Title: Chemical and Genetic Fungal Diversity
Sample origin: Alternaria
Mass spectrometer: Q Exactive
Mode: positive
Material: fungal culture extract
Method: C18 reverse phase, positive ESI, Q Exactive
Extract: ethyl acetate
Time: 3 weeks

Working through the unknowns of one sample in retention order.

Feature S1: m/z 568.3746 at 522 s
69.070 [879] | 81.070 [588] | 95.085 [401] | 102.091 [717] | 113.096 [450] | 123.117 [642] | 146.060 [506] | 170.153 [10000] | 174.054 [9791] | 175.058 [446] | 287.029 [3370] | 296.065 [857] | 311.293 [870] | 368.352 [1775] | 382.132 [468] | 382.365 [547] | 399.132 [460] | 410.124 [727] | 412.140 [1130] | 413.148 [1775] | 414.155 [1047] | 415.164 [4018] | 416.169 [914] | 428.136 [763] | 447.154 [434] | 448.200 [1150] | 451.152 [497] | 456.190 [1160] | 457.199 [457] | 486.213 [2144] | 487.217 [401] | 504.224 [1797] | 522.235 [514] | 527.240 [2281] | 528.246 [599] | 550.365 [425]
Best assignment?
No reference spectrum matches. No confident formula. By mass alone: 170.153 C10H20NO+, 123.117 C9H15+, 102.091 C5H12NO+, 81.070 C6H9+, 69.070 C5H9+.

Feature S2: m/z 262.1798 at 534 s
57.070 [84] = C4H9+ | 67.054 [182] = C5H7+ | 69.070 [89] = C5H9+ | 81.070 [392] = C6H9+ | 91.054 [83] = C7H7+ | 95.085 [333] = C7H11+ | 97.101 [98] = C7H13+ | 105.070 [200] = C8H9+ | 107.085 [182] = C8H11+ | 109.101 [327] = C8H13+ | 119.085 [202] = C9H11+ | 121.101 [141] = C9H13+ | 124.039 [1193] = C6H6NO2+ | 133.101 [101] = C10H13+ | 135.116 [95] = C10H15+ | 138.055 [435] = C7H8NO2+ | 147.116 [206] = C11H15+ | 149.132 [79] = C11H17+ | 152.070 [83] = C8H10NO2+ | 161.132 [395] = C12H17+ | 163.074 [89] = C10H11O2+ (loss of C6H13N) | 166.086 [347] = C9H12NO2+ (loss of C7H12) | 175.076 [280] = C11H11O2+ (loss of C5H13N) | 177.091 [215] = C11H13O2+ (loss of C5H11N) | 178.094 [147] | 189.090 [274] = C12H13O2+ (loss of C4H11N) | 191.070 [69] | 192.101 [292] = C11H14NO2+ (loss of C5H10) | 206.088 [204] | 217.085 [313] | 221.080 [342] | 244.067 [80] | 245.078 [84] | 245.152 [166] = C16H21O2+ (loss of NH3) | 245.226 [77] | 262.179 [10000] = precursor
Which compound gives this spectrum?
C16H24NO2+; most likely C16H23NO2 as [M+H]+. No structure assigned.
Candidates for C16H23NO2 [M+H]+, with the chance of each: deoxy-PF1140, CC1CC(C)C2c3c(ccnc3O)OC(C)C2(C)C1 (0.05); C=CC1(C)CC(C)CC(C)C1c1c(O)cc[nH]c1=O (0.05); CCC1CC(CC)C2C3CC(c4c(O)[nH]c(O)c43)C12 (0.03); not listed (0.87)

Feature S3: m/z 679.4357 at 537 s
55.054 [124] = C4H7+ | 57.070 [292] = C4H9+ | 67.054 [275] = C5H7+ | 69.070 [280] = C5H9+ | 71.085 [220] = C5H11+ | 81.070 [387] = C6H9+ | 83.085 [409] = C6H11+ | 93.070 [135] = C7H9+ | 95.085 [383] = C7H11+ | 97.101 [254] = C7H13+ | 107.085 [218] = C8H11+ | 109.101 [370] = C8H13+ | 111.080 [261] = C7H11O+ | 125.096 [346] = C8H13O+ | 147.117 [117] = C11H15+ | 175.096 [226] = C8H15O4+ | 189.112 [263] = C9H17O4+ | 197.078 [670] = C8H14NaO4+ | 199.132 [306] = C11H19O3+ | 211.093 [737] = C9H16NaO4+ | 213.111 [279] = C11H17O4+ | 227.127 [349] = C12H19O4+ | 246.221 [138] | 285.109 [1135] | 296.295 [103] | 309.277 [118] = C20H37O2+ | 412.158 [231] | 423.198 [916] = C20H32NaO8+ | 465.132 [728] | 491.335 [760] | 492.334 [231] | 505.347 [880] = C28H50NaO6+ | 506.355 [119] | 609.256 [611] | 637.289 [207] | 679.436 [10000] = precursor
What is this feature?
Tentative composition C36H64NaO10+.

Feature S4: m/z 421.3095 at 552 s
55.054 [588] = C4H7+ | 57.070 [2046] = C4H9+ | 67.054 [498] = C5H7+ | 69.070 [10000] = C5H9+ | 71.086 [582] = C5H11+ | 81.070 [1392] = C6H9+ | 83.085 [3030] = C6H11+ | 87.044 [2303] = C4H7O2+ | 93.069 [643] = C7H9+ | 95.085 [1742] = C7H11+ | 107.085 [1765] = C8H11+ | 109.101 [948] = C8H13+ | 121.101 [941] = C9H13+ | 125.132 [451] = C9H17+ | 171.080 [630] = C12H11O+ | 173.096 [1544] = C12H13O+ | 199.111 [626] = C14H15O+ | 207.117 [491] = C16H15+ | 211.111 [1753] = C15H15O+ | 213.127 [475] = C15H17O+ | 223.111 [694] = C16H15O+ | 225.127 [2661] = C16H17O+ | 237.127 [1902] = C17H17O+ | 245.132 [564] | 249.126 [1089] = C18H17O+ | 263.142 [3586] = C19H19O+ | 264.150 [3745] = C19H20O+• | 265.157 [3005] = C19H21O+ | 277.158 [933] = C20H21O+ | 291.174 [472] = C21H23O+ | 296.176 [687] | 305.189 [728] = C22H25O+ | 319.204 [800] = C23H27O+ | 389.282 [6543] = C28H37O+ (loss of CH4O) | 390.286 [1185] | 421.310 [2385] = precursor
Best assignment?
Tentative composition C29H41O2+.

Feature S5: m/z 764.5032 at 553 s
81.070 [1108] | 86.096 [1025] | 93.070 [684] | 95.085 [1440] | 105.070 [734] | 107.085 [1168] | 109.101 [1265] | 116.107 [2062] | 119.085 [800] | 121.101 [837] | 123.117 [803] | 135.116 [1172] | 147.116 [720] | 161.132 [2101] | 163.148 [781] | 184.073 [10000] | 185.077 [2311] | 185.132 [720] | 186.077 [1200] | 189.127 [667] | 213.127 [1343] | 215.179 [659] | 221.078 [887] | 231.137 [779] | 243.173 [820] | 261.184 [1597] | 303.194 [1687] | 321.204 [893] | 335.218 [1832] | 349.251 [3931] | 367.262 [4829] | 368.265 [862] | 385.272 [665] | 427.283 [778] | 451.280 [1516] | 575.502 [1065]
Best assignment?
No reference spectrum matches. No confident formula. By mass alone: 163.148 C12H19+, 161.132 C12H17+, 147.116 C11H15+, 135.116 C10H15+, 123.117 C9H15+, 121.101 C9H13+, 119.085 C9H11+, 116.107 C6H14NO+, 109.101 C8H13+, 107.085 C8H11+, 105.070 C8H9+, 95.085 C7H11+, 93.070 C7H9+, 86.096 C5H12N+, 81.070 C6H9+.

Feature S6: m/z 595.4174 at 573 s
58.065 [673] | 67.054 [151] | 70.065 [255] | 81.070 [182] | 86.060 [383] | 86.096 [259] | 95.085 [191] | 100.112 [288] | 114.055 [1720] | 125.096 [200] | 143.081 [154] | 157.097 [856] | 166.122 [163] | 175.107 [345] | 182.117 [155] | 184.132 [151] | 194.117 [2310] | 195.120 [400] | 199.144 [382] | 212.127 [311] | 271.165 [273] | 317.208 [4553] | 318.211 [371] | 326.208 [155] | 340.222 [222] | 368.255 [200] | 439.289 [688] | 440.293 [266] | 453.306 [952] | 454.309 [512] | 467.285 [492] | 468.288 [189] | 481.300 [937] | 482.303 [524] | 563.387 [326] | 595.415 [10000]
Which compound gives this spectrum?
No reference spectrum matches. Tentative formulas, best first: C30H55N6O6+, score 0.27. By mass alone: 157.097 C7H13N2O2+, 114.055 C5H8NO2+, 100.112 C6H14N+, 86.096 C5H12N+, 86.060 C4H8NO+, 70.065 C4H8N+, 58.065 C3H8N+.

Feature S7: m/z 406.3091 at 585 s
55.054 [239] = C4H7+ | 57.070 [351] = C4H9+ | 69.070 [2214] = C5H9+ | 71.085 [134] = C5H11+ | 81.070 [337] = C6H9+ | 83.085 [529] = C6H11+ | 93.070 [143] = C7H9+ | 95.085 [202] = C7H11+ | 107.085 [148] = C8H11+ | 109.101 [206] = C8H13+ | 123.116 [119] = C9H15+ | 154.049 [1455] | 155.085 [207] = C12H11+ | 157.101 [134] = C12H13+ | 168.065 [156] | 181.100 [115] = C14H13+ | 188.106 [197] = C12H14NO+ | 195.116 [155] = C15H15+ | 209.132 [168] = C16H17+ | 210.112 [846] | 236.144 [108] = C17H18N+ | 249.163 [115] = C19H21+ | 251.180 [245] = C19H23+ | 254.153 [223] = C17H20NO+ | 264.174 [105] = C19H22N+ | 266.153 [157] = C18H20NO+ | 280.169 [446] = C19H22NO+ | 281.176 [183] | 282.184 [268] = C19H24NO+ | 324.267 [202] = C23H34N+ (loss of C5H6O) | 362.283 [683] = C26H36N+ (loss of C2H4O) | 375.302 [119] | 377.283 [121] = C27H37O+ (loss of CH3N) | 378.279 [102] = C26H36NO+ (loss of C2H4) | 388.298 [382] = C28H38N+ (loss of H2O) | 406.309 [10000] = precursor
What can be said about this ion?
Tentative composition C28H40NO+. Another ion of the same compound would help confirm this.

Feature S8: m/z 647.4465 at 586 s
57.070 [317] = C4H9+ | 67.054 [627] = C5H7+ | 69.070 [148] = C5H9+ | 69.924 [72] | 69.928 [151] | 71.085 [353] = C5H11+ | 81.070 [314] = C6H9+ | 83.085 [161] = C6H11+ | 85.101 [209] = C6H13+ | 93.070 [165] = C7H9+ | 95.085 [1432] = C7H11+ | 97.101 [126] = C7H13+ | 109.101 [939] = C8H13+ | 119.085 [103] = C9H11+ | 123.116 [145] = C9H15+ | 155.106 [121] = C9H15O2+ | 159.101 [186] = C8H15O3+ | 173.117 [217] = C9H17O3+ | 177.054 [139] = C10H9O3+ | 181.083 [620] = C8H14NaO3+ | 195.099 [551] = C9H16NaO3+ | 299.197 [78] | 304.264 [142] | 306.277 [246] | 335.218 [101] = C18H32NaO4+ | 369.225 [238] | 391.208 [2034] = C20H32NaO6+ | 392.210 [212] | 453.357 [279] = C27H49O5+ | 467.372 [293] = C28H51O5+ | 475.338 [1399] = C27H48NaO5+ | 476.342 [190] | 489.353 [1526] = C28H50NaO5+ | 490.359 [213] | 647.447 [10000] = precursor
What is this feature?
Tentative composition C36H64NaO8+.

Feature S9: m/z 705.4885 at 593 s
57.070 [615] = C4H9+ | 67.054 [876] = C5H7+ | 69.070 [138] = C5H9+ | 71.085 [490] = C5H11+ | 81.070 [568] = C6H9+ | 83.085 [353] = C6H11+ | 85.101 [176] = C6H13+ | 93.069 [116] = C7H9+ | 95.085 [446] = C7H11+ | 97.101 [415] = C7H13+ | 107.085 [308] = C8H11+ | 109.101 [1047] = C8H13+ | 125.096 [471] = C8H13O+ | 137.096 [155] = C9H13O+ | 173.117 [141] = C9H17O3+ | 189.112 [282] = C9H17O4+ | 195.099 [1048] = C9H16NaO3+ | 211.094 [887] = C9H16NaO4+ | 227.127 [687] = C12H19O4+ | 249.108 [109] = C12H18NaO4+ | 259.145 [164] | 277.155 [138] | 287.138 [113] | 305.148 [172] | 313.272 [121] = C19H37O3+ | 350.192 [109] | 421.219 [1595] = C21H34NaO7+ | 445.267 [447] | 495.266 [124] | 495.403 [145] = C30H55O5+ | 517.385 [1621] | 518.390 [146] | 533.381 [1149] | 534.383 [140] | 551.331 [103] | 705.488 [10000] = precursor
What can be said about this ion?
Tentative composition C39H70NaO9+. Another ion of the same compound would help confirm this.

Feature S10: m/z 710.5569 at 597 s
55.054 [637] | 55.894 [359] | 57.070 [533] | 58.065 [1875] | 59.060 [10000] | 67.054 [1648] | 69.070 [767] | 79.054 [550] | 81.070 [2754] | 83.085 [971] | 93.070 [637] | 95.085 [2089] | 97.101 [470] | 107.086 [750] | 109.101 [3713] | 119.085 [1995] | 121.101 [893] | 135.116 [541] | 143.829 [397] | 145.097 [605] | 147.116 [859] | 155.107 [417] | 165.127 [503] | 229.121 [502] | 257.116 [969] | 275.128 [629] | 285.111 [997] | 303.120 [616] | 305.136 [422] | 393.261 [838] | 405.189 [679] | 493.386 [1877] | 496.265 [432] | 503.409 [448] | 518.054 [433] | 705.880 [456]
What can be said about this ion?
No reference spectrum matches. No confident formula. By mass alone: 165.127 C11H17O+, 147.116 C11H15+, 145.097 C6H13N2O2+, 135.116 C10H15+, 121.101 C9H13+, 119.085 C9H11+, 109.101 C8H13+, 107.086 C8H11+, 95.085 C7H11+, 93.070 C7H9+, 83.085 C6H11+, 81.070 C6H9+, 79.054 C6H7+, 69.070 C5H9+, 67.054 C5H7+, 59.060 C2H7N2+, 58.065 C3H8N+, 57.070 C4H9+, 55.054 C4H7+.

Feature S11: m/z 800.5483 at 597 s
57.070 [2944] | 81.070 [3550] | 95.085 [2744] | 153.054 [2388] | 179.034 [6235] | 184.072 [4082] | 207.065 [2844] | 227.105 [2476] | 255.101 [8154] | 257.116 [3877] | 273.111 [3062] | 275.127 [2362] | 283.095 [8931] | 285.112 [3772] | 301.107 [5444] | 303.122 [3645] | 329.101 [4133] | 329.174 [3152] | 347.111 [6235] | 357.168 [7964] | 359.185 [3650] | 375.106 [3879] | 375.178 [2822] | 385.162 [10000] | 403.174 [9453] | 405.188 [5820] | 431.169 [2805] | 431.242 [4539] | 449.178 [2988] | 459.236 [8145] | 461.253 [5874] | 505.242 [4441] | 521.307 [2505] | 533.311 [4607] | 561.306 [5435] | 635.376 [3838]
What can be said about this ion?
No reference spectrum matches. No confident formula. By mass alone: 153.054 C8H9O3+, 95.085 C7H11+, 81.070 C6H9+, 57.070 C4H9+.

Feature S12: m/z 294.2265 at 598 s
57.070 [1885] = C4H9+ | 59.049 [10000] = C3H7O+ | 69.070 [368] | 71.085 [352] | 79.054 [334] | 81.070 [860] = C6H9+ | 83.085 [341] | 87.044 [1482] = C4H7O2+ | 93.069 [533] = C7H9+ | 95.085 [1193] = C7H11+ | 97.101 [346] | 99.080 [404] = C6H11O+ | 101.060 [409] = C5H9O2+ | 105.070 [329] | 107.085 [461] = C8H11+ | 109.101 [1436] = C8H13+ | 115.112 [1843] = C7H15O+ | 115.964 [347] | 119.085 [421] = C9H11+ | 123.080 [344] | 135.117 [488] = C10H15+ | 151.111 [508] = C10H15O+ | 161.132 [329] | 173.153 [844] = C10H21O2+ | 179.142 [374] | 217.084 [421] | 230.089 [367] | 237.163 [406] | 253.157 [2283] | 258.084 [4670] | 259.094 [1031] | 275.199 [390] | 276.094 [2114] | 277.104 [410] | 277.215 [1469] | 294.224 [1951] = precursor
Best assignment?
C14H32NO5+; most likely C14H28O5 as [M+NH4]+. No structure assigned.

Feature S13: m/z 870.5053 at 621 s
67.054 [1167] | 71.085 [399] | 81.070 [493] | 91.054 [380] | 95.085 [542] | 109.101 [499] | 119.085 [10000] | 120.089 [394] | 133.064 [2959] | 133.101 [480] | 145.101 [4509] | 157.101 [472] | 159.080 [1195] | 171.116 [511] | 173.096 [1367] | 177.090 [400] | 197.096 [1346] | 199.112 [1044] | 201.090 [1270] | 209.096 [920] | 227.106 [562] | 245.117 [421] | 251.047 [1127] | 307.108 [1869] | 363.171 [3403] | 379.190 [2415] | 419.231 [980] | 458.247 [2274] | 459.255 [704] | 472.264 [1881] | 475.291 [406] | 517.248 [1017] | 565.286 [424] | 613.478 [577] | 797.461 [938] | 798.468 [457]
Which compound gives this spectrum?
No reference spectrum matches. No confident formula. By mass alone: 171.116 C13H15+, 145.101 C11H13+, 119.085 C9H11+, 95.085 C7H11+, 67.054 C5H7+.

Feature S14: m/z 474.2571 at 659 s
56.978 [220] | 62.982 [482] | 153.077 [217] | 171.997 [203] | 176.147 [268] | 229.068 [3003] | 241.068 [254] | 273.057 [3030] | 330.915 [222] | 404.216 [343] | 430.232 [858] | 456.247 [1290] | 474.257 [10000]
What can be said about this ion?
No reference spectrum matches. No confident formula. Mass differences fit H2O to 456.247. By mass alone: 153.077 C6H9N4O+.

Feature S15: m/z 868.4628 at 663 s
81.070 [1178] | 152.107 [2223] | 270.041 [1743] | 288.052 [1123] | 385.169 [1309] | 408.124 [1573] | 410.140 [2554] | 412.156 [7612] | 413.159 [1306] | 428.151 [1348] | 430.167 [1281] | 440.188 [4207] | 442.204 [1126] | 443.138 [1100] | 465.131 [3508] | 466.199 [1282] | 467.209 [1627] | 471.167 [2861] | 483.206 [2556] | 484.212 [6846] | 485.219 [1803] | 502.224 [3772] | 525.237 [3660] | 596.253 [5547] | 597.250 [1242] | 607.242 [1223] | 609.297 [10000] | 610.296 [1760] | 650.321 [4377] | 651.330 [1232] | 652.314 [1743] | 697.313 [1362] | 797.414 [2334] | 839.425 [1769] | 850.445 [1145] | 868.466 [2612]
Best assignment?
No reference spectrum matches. No confident formula. By mass alone: 152.107 C9H14NO+, 81.070 C6H9+.

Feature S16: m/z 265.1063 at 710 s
72.044 [460] | 81.070 [513] = C6H9+ | 83.049 [1191] = C5H7O+ | 95.085 [490] = C7H11+ | 97.028 [626] = C5H5O2+ | 100.075 [1904] | 129.987 [301] | 139.039 [3464] = C7H7O3+ | 139.075 [508] = C8H11O2+ | 167.070 [732] = C9H11O3+ (loss of C5H6O2) | 168.078 [10000] = C9H12O3+• | 203.106 [3645] = C13H15O2+ (loss of CH2O3) | 219.102 [385] | 219.173 [436] | 247.097 [901] | 265.106 [4890] = precursor
Best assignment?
Tentatively COc1cc(C(C)C2OC(=O)C=C2C)oc(=O)c1C or a related isomer (C14H16O5, [M+H]+).
Candidates for C14H16O5 [M+H]+, with the chance of each: COc1cc(C(C)C2OC(=O)C=C2C)oc(=O)c1C (0.31); not listed (0.69)

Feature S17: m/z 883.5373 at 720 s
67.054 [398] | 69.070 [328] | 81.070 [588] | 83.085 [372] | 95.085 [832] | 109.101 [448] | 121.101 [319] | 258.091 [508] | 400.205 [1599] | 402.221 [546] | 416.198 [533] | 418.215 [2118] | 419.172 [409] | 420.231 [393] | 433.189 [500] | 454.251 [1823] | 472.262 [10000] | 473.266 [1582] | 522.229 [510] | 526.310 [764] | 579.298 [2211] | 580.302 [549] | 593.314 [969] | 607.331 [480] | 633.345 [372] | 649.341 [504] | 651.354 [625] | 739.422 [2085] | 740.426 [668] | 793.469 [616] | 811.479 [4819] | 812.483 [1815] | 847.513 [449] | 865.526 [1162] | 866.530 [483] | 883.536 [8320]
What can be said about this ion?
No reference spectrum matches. No confident formula. Mass differences fit H2O to 865.526. By mass alone: 95.085 C7H11+, 81.070 C6H9+.

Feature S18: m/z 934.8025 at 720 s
67.054 [5400] = C5H7+ | 69.070 [4585] = C5H9+ | 71.085 [2351] = C5H11+ | 79.054 [1611] = C6H7+ | 81.070 [9116] = C6H9+ | 83.085 [5010] = C6H11+ | 91.054 [1186] = C7H7+ | 93.070 [2849] = C7H9+ | 95.085 [9258] = C7H11+ | 97.101 [4048] = C7H13+ | 107.085 [2231] = C8H11+ | 109.101 [5889] = C8H13+ | 111.117 [1910] = C8H15+ | 121.101 [3413] = C9H13+ | 123.116 [2876] = C9H15+ | 133.101 [1497] = C10H13+ | 135.116 [2495] = C10H15+ | 137.132 [1587] = C10H17+ | 147.116 [1743] = C11H15+ | 149.132 [1592] = C11H17+ | 245.226 [1494] = C18H29+ | 263.236 [1750] = C18H31O+ | 265.253 [1428] = C18H33O+ | 337.273 [2441] = C21H37O3+ | 339.289 [2734] = C21H39O3+ | 355.282 [1556] | 601.517 [8452] = C39H69O4+ | 602.522 [1931] | 603.534 [1537] = C39H71O4+ | 604.537 [1598] | 616.498 [1683] | 617.511 [7568] = C39H69O5+ | 618.513 [2029] | 619.527 [10000] = C39H71O5+ | 620.531 [1982] | 653.473 [1265]
What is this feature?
Tentative composition C57H108NO8+. Another ion of the same compound would help confirm this.
